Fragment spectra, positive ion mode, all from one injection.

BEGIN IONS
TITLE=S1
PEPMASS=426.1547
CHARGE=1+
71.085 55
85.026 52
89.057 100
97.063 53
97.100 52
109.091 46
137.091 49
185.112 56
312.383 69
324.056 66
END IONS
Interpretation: By mass alone: 97.100 C7H13+, 71.085 C5H11+. Observed at 6.7 min.

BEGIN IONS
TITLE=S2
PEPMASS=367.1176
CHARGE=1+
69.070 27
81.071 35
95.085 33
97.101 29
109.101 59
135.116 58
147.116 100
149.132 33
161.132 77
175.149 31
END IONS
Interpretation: Ranked ion formulas (unconfirmed): C21H19O6+ 0.61. Assuming C21H19O6+: assigned ions: 95.085 C7H11+, 81.071 C6H9+, 69.070 C5H9+. Observed at 6.7 min.

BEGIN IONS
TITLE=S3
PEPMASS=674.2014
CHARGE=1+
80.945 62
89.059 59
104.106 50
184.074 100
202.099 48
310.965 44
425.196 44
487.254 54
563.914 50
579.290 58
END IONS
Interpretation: By mass alone: 104.106 C5H14NO+, 89.059 C4H9O2+. Observed at 6.7 min.

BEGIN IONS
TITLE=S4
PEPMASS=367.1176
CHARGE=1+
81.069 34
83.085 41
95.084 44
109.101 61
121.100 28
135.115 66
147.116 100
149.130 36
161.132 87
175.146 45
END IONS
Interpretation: By mass alone: 161.132 C12H17+, 147.116 C11H15+, 109.101 C8H13+, 83.085 C6H11+, 81.069 C6H9+. Observed at 6.8 min.

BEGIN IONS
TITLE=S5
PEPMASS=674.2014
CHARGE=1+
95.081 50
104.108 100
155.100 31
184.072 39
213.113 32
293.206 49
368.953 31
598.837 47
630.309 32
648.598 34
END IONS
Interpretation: No annotation. Observed at 6.8 min.

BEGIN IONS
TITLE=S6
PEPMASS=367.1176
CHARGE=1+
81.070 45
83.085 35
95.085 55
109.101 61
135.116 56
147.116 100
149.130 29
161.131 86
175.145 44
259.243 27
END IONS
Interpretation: Ranked ion formulas (unconfirmed): C21H19O6+ 0.66. Assuming C21H19O6+: fragment formulas: 95.085 C7H11+, 83.085 C6H11+, 81.070 C6H9+. Observed at 6.8 min.

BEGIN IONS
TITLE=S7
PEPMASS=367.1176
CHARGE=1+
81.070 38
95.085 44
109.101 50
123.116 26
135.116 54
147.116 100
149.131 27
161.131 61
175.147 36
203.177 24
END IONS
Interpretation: By mass alone: 147.116 C11H15+, 135.116 C10H15+, 109.101 C8H13+, 95.085 C7H11+, 81.070 C6H9+. Observed at 6.9 min.

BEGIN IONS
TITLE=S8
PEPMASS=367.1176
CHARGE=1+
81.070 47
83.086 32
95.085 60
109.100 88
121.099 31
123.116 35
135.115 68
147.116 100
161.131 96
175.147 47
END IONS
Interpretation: By mass alone: 147.116 C11H15+, 123.116 C9H15+, 109.100 C8H13+, 95.085 C7H11+, 81.070 C6H9+. Observed at 7.0 min.

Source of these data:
Sample origin: Homo sapiens
Acquired on: 6520 Quadrupole Time-of-Flight LC/MS
Study design: In vitro metabolism of curcumin by human liver microsomes, analysed by LC-MS to detect curcumin metabolites.
Preparation in this study: Curcumin incubated with human liver microsomes in vitro; analysed by LC-QTOF MS on an Agilent 6520.
Sample: material: human liver microsomes; setting: in vitro incubation; treatment: curcumin
Study: curcumin metabolite by human liver microsomes in vitro
Keywords: curcumin, metabolite
Repository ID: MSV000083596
